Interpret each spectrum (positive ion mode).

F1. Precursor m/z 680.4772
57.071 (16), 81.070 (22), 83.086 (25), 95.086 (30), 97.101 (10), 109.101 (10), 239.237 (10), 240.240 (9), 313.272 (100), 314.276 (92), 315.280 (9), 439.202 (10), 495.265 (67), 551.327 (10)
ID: Ion formula probably C42H67NO4P+. This ion alone may not settle the call. Observed at 11.5 min.

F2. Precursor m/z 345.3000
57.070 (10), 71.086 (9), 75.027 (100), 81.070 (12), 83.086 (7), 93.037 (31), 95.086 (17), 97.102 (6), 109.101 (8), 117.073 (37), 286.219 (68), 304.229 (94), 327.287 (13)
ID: Ion formula probably C20H41O4+. This ion alone may not settle the call. Some main peaks are unassigned, so the spectrum may be mixed. Observed at 11.8 min.

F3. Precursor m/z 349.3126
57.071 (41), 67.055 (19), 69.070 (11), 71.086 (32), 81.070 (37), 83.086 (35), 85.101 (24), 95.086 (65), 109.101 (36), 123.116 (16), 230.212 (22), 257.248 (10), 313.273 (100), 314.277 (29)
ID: By mass alone: 123.116 C9H15+, 109.101 C8H13+, 95.086 C7H11+, 85.101 C6H13+, 83.086 C6H11+, 81.070 C6H9+, 71.086 C5H11+, 69.070 C5H9+, 67.055 C5H7+, 57.071 C4H9+. Observed at 11.8 min.

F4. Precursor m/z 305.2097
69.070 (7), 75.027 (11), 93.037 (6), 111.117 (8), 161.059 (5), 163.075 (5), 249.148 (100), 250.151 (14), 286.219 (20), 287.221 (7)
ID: Tentatively Flavoglaucin, CCCCCCCc1c(O)cc(CC=C(C)C)c(O)c1C=O (C19H28O3, [M+H]+). Observed at 11.5 min.
Ranked candidates for C19H28O3 [M+H]+: Flavoglaucin, CCCCCCCc1c(O)cc(CC=C(C)C)c(O)c1C=O: 0.53; not listed: 0.47
Assigned peaks: 69.070 C5H9+; 111.117 C8H15+; 161.059 C10H9O2+; 163.075 C10H11O2+; 249.148 C15H21O3+ (C4H8 lost)

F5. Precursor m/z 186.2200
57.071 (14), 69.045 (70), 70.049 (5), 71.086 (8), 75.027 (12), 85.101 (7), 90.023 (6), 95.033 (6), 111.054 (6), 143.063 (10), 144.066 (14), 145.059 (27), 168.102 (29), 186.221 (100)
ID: Ion formula probably C12H28N+. This scan alone may not settle the call. Some main peaks are unassigned, so the spectrum may be mixed. Observed at 12.0 min.

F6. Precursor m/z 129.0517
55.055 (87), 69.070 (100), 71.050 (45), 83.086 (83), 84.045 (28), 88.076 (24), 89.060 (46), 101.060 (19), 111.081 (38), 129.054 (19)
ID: Ion formula probably C4H10NaO3+. This ion alone may not settle the call. Some main peaks are unassigned, so the spectrum may be mixed. Observed at 14.1 min.

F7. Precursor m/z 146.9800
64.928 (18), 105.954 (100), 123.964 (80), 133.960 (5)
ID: Likely inorganic or metal-containing ion. Observed at 13.7 min.

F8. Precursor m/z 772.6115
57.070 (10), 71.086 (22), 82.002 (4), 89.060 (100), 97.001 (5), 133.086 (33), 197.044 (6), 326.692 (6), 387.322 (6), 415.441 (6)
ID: Tentatively CCCCCCCCCCCCCCCCCCOCCOCCOCCOCCOCCOCCOCCOCCOCCOCCOCCO or a related isomer (C40H82O12, [M+NH4]+). Class: Organooxygen compounds. Observed at 12.8 min.
Ranked candidates for C40H82O12 [M+NH4]+: CCCCCCCCCCCCCCCCCCOCCOCCOCCOCCOCCOCCOCCOCCOCCOCCOCCO: 0.55; not listed: 0.45
Assigned peaks: 57.070 C4H9+; 71.086 C5H11+; 89.060 C4H9O2+; 133.086 C6H13O3+; 197.044 C9H9O5+

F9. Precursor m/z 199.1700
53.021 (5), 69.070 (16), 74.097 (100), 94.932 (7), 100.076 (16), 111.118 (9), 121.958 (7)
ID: Ion formula probably C12H23O2+. This scan alone may not settle the call. Some main peaks are unassigned, so the spectrum may be mixed. Observed at 13.2 min.

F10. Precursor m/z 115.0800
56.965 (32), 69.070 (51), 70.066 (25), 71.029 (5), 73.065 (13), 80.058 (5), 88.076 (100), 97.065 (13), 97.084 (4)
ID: Unassigned. Observed at 14.9 min.

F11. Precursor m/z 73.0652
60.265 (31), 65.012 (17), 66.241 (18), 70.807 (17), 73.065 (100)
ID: The ion is C4H9O+. This scan alone may not settle the call. Observed at 13.9 min.

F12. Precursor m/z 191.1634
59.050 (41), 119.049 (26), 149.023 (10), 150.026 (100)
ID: Ion formula probably C10H23O3+. Some main peaks are unassigned, so the spectrum may be mixed. Observed at 14.0 min.

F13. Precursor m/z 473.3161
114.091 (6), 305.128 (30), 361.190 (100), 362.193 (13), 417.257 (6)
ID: C29H46O3P+; most likely C29H45O3P as [M+H]+. No structure assigned. Class: Benzene and substituted derivatives. Observed at 12.5 min.
Ranked candidates for C29H45O3P [M+H]+: bis(2,4-ditert-butylphenyl) methyl phosphite, COP(Oc1ccc(C(C)(C)C)cc1C(C)(C)C)Oc1ccc(C(C)(C)C)cc1C(C)(C)C: 0.30; CC(C)(C)c1ccc(OP(C)(=O)Oc2ccc(C(C)(C)C)cc2C(C)(C)C)c(C(C)(C)C)c1: 0.16; not listed: 0.54
Assigned peaks: 305.128 C17H22O3P+; 361.190 C21H30O3P+; 417.257 C25H38O3P+ (C4H8 lost)

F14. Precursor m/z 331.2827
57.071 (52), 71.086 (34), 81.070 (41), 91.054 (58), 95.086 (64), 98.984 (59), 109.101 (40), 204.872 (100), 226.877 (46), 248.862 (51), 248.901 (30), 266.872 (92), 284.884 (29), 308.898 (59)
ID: C19H39O4+; most likely C19H38O4 as [M+H]+. No structure assigned. Some main peaks are unassigned, so the spectrum may be mixed. Observed at 14.4 min.

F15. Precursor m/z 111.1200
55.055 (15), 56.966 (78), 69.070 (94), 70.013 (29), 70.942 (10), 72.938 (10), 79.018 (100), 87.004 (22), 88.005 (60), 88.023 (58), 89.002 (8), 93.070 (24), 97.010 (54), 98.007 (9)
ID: Unassigned. Observed at 14.6 min.

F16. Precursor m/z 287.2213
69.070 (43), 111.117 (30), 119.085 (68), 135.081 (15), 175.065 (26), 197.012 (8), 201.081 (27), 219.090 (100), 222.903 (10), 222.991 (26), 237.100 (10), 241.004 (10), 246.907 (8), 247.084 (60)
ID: Ion formula probably C16H31O4+. Some main peaks are unassigned, so the spectrum may be mixed. Observed at 14.3 min.

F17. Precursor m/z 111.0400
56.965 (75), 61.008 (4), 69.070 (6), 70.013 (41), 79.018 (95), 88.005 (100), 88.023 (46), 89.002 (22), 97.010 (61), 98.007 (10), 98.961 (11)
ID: Not annotated. Observed at 14.3 min.

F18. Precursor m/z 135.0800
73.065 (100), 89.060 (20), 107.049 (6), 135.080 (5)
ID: The ion is C9H11O+. Observed at 14.8 min.

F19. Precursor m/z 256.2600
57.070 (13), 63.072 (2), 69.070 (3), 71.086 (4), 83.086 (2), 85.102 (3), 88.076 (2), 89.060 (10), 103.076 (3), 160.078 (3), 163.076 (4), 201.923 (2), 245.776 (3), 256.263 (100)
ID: C16H34NO+; most likely C16H33NO as [M+H]+. No structure assigned. Observed at 11.4 min.

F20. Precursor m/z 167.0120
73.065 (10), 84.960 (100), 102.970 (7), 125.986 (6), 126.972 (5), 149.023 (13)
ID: Likely inorganic or metal-containing ion. Observed at 15.0 min.

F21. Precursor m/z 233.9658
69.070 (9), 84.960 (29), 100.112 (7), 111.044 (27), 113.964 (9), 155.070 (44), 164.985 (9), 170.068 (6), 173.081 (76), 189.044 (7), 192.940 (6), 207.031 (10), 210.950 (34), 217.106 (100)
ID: No annotation. Observed at 14.3 min.

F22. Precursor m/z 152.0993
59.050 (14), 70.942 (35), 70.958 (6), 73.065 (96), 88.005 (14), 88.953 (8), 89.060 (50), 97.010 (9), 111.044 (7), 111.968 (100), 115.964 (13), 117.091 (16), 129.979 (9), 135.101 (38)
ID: Ion formula probably C6H15O4+. The selected precursor is its M+1 isotope peak. Observed at 14.4 min.

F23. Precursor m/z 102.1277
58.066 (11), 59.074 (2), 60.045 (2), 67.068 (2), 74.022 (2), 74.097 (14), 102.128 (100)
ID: C6H16N+; most likely C6H15N as [M+H]+. No structure assigned. Observed at 12.2 min.
Ranked candidates for C6H15N [M+H]+: Triethylamine, CCN(CC)CC: 0.56; not listed: 0.44
Assigned peaks: 58.066 C3H8N+ (C3H8 lost); 74.097 C4H12N+ (C2H4 lost); 102.128 C6H16N+ (precursor)

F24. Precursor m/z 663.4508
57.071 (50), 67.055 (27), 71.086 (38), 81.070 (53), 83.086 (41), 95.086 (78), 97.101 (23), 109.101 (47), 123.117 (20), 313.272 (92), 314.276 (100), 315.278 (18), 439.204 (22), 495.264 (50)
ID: Ion formula probably C42H64O4P+. This scan alone may not settle the call. Observed at 11.3 min.
Ranked candidates for C42H63O4P [M+H]+: Tris(2,4-di-tert-butylphenyl)phosphate, CC(C)(C)c1ccc(OP(=O)(Oc2ccc(C(C)(C)C)cc2C(C)(C)C)Oc2ccc(C(C)(C)C)cc2C(C)(C)C)c(C(C)(C)C)c1: 0.20; not listed: 0.80
Assigned peaks: 57.071 C4H9+; 67.055 C5H7+; 71.086 C5H11+; 81.070 C6H9+; 83.086 C6H11+; 95.086 C7H11+; 97.101 C7H13+; 109.101 C8H13+; 123.117 C9H15+; 439.204 C26H32O4P+; 495.264 C30H40O4P+

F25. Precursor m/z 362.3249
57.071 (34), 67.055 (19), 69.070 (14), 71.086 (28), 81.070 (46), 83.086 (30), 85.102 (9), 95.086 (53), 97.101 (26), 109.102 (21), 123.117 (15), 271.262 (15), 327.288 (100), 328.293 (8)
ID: C20H44NO4+; most likely C20H40O4 as [M+NH4]+. No structure assigned. Class: Glycerolipids. Observed at 11.7 min.
Assigned peaks: 57.071 C4H9+; 67.055 C5H7+; 69.070 C5H9+; 71.086 C5H11+; 81.070 C6H9+; 83.086 C6H11+; 85.102 C6H13+; 95.086 C7H11+; 97.101 C7H13+; 109.102 C8H13+; 123.117 C9H15+; 271.262 C17H35O2+ (C3H9NO2 lost); 327.288 C20H39O3+ (H2O + NH3 lost)

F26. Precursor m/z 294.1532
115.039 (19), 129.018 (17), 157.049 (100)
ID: Likely Triethyl citrate, CCOC(=O)CC(O)(CC(=O)OCC)C(=O)OCC (C12H20O7, [M+NH4]+). Observed at 11.9 min.
Ranked candidates for C12H20O7 [M+NH4]+: Triethyl citrate, CCOC(=O)CC(O)(CC(=O)OCC)C(=O)OCC: 0.87; not listed: 0.13
Assigned peaks: 115.039 C5H7O3+; 129.018 C5H5O4+; 157.049 C7H9O4+

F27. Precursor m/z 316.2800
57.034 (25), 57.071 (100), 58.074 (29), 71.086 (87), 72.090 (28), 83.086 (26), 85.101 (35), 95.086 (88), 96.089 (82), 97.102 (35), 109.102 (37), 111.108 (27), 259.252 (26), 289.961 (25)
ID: By mass alone: 109.102 C8H13+, 97.102 C7H13+, 95.086 C7H11+, 85.101 C6H13+, 83.086 C6H11+, 71.086 C5H11+, 57.071 C4H9+, 57.034 C3H5O+. Observed at 11.3 min.

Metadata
Organisms in the study include: Bacteria, Fungi
MS platform: Q Exactive Plus
Preparation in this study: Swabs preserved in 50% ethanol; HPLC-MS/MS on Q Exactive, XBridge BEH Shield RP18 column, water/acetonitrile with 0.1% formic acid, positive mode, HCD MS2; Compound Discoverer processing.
Material: building material coupon swab
Setting: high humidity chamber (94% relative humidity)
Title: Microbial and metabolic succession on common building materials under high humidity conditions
